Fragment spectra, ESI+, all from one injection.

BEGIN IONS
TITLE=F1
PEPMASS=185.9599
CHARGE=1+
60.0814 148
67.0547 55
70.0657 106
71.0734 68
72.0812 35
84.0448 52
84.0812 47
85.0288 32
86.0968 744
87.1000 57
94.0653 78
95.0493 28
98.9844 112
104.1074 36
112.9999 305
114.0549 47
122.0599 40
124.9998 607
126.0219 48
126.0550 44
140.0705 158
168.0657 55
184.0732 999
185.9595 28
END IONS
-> Unknown. Retention 0.4 min.

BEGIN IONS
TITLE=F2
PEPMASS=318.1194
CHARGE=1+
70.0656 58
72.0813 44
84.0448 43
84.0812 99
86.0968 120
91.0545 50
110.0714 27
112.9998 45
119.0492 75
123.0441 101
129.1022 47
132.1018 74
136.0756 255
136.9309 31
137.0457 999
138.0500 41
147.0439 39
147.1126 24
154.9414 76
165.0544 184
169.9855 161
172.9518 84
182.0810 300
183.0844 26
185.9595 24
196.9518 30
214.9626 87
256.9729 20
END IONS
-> Small ions: 86.0968 C5H12N+, 84.0812 C5H10N+, 70.0656 C4H8N+. Retention 0.4 min.

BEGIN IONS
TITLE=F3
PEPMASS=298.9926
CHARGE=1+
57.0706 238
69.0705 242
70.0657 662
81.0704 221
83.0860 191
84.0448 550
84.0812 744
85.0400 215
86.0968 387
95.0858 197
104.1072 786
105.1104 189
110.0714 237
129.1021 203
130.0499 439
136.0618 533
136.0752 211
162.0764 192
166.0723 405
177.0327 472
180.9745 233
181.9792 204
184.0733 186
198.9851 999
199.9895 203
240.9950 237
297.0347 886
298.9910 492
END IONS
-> Small ions: 95.0858 C7H11+, 86.0968 C5H12N+, 85.0400 C3H5N2O+, 84.0812 C5H10N+, 84.0448 C4H6NO+, 83.0860 C6H11+, 81.0704 C6H9+, 70.0657 C4H8N+, 69.0705 C5H9+, 57.0706 C4H9+. Retention 0.4 min.

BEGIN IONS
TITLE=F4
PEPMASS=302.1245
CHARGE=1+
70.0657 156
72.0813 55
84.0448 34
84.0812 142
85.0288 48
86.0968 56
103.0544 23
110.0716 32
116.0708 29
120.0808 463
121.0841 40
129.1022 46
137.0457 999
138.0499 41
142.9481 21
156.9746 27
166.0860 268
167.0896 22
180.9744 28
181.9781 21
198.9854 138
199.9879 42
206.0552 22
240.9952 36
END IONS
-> Small ions: 120.0808 C8H10N+, 86.0968 C5H12N+, 84.0812 C5H10N+, 72.0813 C4H10N+, 70.0657 C4H8N+. Candidate ion formulas, none certain: C14H24NO2S2+ 0.12. Retention 0.4 min.

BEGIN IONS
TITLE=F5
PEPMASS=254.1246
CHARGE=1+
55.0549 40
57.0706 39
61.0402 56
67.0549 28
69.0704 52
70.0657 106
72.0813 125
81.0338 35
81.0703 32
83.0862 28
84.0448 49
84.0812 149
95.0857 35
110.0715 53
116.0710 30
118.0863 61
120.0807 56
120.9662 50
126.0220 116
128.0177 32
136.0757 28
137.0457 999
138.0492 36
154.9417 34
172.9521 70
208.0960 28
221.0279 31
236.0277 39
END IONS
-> Tentatively Didanosine, O=c1nc[nH]c2c1ncn2C1CCC(CO)O1 (C10H12N4O3, [M+NH4]+). Retention 0.4 min.
Peak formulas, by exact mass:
- 137.0457 C5H5N4O+
- 120.0807 C8H10N+
- 118.0863 C5H12NO2+
- 110.0715 C5H8N3+
- 84.0812 C5H10N+
- 84.0448 C4H6NO+
- 72.0813 C4H10N+
- 70.0657 C4H8N+
- 69.0704 C5H9+
- 55.0549 C4H7+
Candidates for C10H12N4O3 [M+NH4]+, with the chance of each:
- Didanosine, O=c1nc[nH]c2c1ncn2C1CCC(CO)O1: 63%
- other: 37%

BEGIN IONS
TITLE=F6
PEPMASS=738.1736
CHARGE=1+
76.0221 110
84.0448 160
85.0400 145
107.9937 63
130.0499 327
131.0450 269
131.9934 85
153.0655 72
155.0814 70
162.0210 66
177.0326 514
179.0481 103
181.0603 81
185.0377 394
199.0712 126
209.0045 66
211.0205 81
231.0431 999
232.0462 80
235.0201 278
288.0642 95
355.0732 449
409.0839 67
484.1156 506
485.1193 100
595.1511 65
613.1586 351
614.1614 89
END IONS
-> Small ions: 130.0499 C5H8NO3+, 85.0400 C3H5N2O+, 84.0448 C4H6NO+. Retention 0.4 min.

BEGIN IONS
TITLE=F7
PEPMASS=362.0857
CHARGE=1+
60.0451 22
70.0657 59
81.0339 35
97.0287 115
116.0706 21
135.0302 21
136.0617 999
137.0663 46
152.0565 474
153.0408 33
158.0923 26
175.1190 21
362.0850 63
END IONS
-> Likely formula C11H16N5O7P ([M+H]+, ion C11H17N5O7P+). Retention 0.4 min.
Peak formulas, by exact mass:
- 362.0850 C11H17N5O7P+ precursor
- 97.0287 C5H5O2+
- 70.0657 C4H8N+
Candidates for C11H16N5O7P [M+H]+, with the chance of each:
- COP(=O)(O)OCC1OC(n2cnc3c(N)ncnc32)C(O)C1O: 30%
- 2'-O-methyladenosine 5'-monophosphate, COC1C(O)C(COP(=O)(O)O)OC1n1cnc2c(N)ncnc21: 6%
- other: 64%

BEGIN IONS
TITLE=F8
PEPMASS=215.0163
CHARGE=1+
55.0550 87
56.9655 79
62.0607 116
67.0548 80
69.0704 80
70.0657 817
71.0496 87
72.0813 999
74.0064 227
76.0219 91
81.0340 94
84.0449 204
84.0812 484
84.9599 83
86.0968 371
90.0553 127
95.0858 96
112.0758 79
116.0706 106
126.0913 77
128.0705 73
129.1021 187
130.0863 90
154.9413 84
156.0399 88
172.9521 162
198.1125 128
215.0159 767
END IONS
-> Unknown. Retention 0.4 min.

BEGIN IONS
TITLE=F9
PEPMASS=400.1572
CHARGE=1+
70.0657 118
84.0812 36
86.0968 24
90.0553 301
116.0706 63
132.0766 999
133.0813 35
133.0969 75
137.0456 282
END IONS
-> Best ion formula, uncertain: C16H27NNaO9+. Another ion of the same compound would help confirm this. Retention 0.4 min.

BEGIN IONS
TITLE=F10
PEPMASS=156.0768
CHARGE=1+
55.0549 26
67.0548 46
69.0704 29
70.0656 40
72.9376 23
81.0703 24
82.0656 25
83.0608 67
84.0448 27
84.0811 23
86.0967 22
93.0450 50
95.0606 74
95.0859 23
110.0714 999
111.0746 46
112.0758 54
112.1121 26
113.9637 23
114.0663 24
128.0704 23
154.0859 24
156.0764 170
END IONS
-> Likely histidine, NC(Cc1c[nH]cn1)C(=O)O (C6H9N3O2, [M+H]+). Class: Carboxylic acids and derivatives. Retention 0.4 min.
Peak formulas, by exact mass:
- 156.0764 C6H10N3O2+ precursor
- 110.0714 C5H8N3+ histidine immonium
- 95.0606 C5H7N2+ (CH3NO2 lost)
- 93.0450 C5H5N2+ (CH5NO2 lost)
- 83.0608 C4H7N2+ from *Cc1c[nH]cn1
- 70.0656 C4H8N+ (C2H2N2O2 lost)
- 67.0548 C5H7+ (CH3N3O2 lost)
Candidates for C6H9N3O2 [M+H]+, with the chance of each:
- histidine, NC(Cc1c[nH]cn1)C(=O)O: 89%
- other: 11%

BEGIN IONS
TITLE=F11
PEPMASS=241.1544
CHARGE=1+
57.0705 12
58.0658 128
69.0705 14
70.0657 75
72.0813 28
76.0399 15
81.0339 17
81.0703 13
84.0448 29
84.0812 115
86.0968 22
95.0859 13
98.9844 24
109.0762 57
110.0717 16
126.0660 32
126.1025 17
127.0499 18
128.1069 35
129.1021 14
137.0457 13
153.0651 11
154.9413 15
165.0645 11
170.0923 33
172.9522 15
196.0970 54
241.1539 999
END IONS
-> Best ion formula, uncertain: C12H21N2O3+. Retention 0.5 min.
Peak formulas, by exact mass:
- 241.1539 C12H21N2O3+ precursor
- 196.0970 C10H14NO3+ (C2H7N lost)
- 129.1021 C6H13N2O+
- 128.1069 C7H14NO+
- 127.0499 C5H7N2O2+
- 109.0762 C6H9N2+
- 95.0859 C7H11+
- 86.0968 C5H12N+
- 84.0812 C5H10N+
- 84.0448 C4H6NO+
- 81.0703 C6H9+
- 81.0339 C5H5O+
- 76.0399 C2H6NO2+
- 72.0813 C4H10N+
- 70.0657 C4H8N+
- 69.0705 C5H9+
- 58.0658 C3H8N+
- 57.0705 C4H9+
Candidates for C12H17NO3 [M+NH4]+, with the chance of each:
- Ethamivan, CCN(CC)C(=O)c1ccc(O)c(OC)c1: 43%
- other: 57%

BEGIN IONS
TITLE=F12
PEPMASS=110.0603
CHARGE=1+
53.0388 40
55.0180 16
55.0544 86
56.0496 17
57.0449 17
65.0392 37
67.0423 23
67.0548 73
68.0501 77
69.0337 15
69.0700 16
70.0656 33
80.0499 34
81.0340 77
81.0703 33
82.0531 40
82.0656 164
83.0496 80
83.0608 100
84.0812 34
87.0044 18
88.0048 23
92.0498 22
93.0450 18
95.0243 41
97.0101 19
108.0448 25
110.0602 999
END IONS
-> Composition C6H8NO+; not identified further. A better scan would help confirm this. Retention 0.5 min.
Peak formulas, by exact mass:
- 110.0602 C6H8NO+ precursor
- 92.0498 C6H6N+ (H2O lost)
- 83.0496 C5H7O+ (HCN lost)
- 82.0656 C5H8N+ (CO lost)
- 81.0340 C5H5O+ (CH3N lost)
- 80.0499 C5H6N+ (CH2O lost)
- 69.0337 C4H5O+ (C2H3N lost)
- 68.0501 C4H6N+ (C2H2O lost)
- 67.0548 C5H7+ (HNCO lost)
- 65.0392 C5H5+ (CH3NO lost)
- 56.0496 C3H6N+ (C3H2O lost)
- 55.0544 C4H7+ (C2HNO lost)
- 55.0180 C3H3O+ (C3H5N lost)
- 53.0388 C4H5+ (C2H3NO lost)

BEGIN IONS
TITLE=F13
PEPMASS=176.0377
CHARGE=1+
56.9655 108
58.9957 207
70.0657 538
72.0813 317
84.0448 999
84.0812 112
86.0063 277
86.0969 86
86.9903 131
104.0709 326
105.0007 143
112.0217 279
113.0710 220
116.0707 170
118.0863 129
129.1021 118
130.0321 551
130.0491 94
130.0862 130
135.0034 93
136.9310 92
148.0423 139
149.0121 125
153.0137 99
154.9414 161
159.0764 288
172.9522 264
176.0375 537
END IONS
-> Composition C6H10NO3S+; not identified further. Class: Carboxylic acids and derivatives. A better scan would help confirm this. Retention 0.5 min.
Peak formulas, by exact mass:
- 176.0375 C6H10NO3S+ precursor
- 148.0423 C5H10NO2S+ (CO lost)
- 130.0491 C5H8NO3+ (CH2S lost)
- 130.0321 C5H8NOS+ (CH2O2 lost)
- 116.0707 C5H10NO2+ (COS lost)
- 112.0217 C5H6NS+ (CH2O2 + H2O lost)
- 105.0007 C3H5O2S+ (C3H5NO lost)
- 104.0709 C4H10NO2+ (C2OS lost)
- 86.9903 C3H3OS+ (C3H7NO2 lost)
- 86.0063 C3H4NS+ (C3H6O3 lost)
- 84.0812 C5H10N+ (CO3S lost)
- 84.0448 C4H6NO+ (C2H4O2S lost)
- 72.0813 C4H10N+
- 70.0657 C4H8N+
- 58.9957 C2H3S+
Candidates, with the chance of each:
- 2-acetyl-1,3-thiazolidine-4-carboxylic acid, CC(=O)C1NC(C(=O)O)CS1 as [M+H]+: 12%
- Lactoylcysteine, CC(O)C(=O)NC(CS)C(=O)O as [M+H-H2O]+: 3%
- other: 85%

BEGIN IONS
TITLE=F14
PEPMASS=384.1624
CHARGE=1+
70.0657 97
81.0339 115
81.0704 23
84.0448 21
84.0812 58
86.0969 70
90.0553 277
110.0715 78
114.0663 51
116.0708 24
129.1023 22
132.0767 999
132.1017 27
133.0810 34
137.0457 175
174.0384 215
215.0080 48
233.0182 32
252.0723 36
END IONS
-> Small ions: 114.0663 C4H8N3O+, 110.0715 C5H8N3+, 90.0553 C3H8NO2+, 86.0969 C5H12N+, 84.0812 C5H10N+, 81.0339 C5H5O+, 70.0657 C4H8N+. Retention 0.5 min.

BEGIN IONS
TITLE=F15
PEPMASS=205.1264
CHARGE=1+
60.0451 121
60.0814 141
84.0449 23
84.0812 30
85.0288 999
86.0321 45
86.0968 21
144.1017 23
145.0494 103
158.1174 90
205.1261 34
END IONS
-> Composition C9H18NO4+; not identified further. What was isolated is the M+1 isotope of that ion. Retention 0.5 min.

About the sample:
Species: Mus musculus
Instrument: Q Exactive Plus
Time: 17 days after infection
Method: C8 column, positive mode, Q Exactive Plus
Strain: C3H/HeJ
Treatment: infected, carnitine
Material: oesophagus
Health: acute Chagas disease
Data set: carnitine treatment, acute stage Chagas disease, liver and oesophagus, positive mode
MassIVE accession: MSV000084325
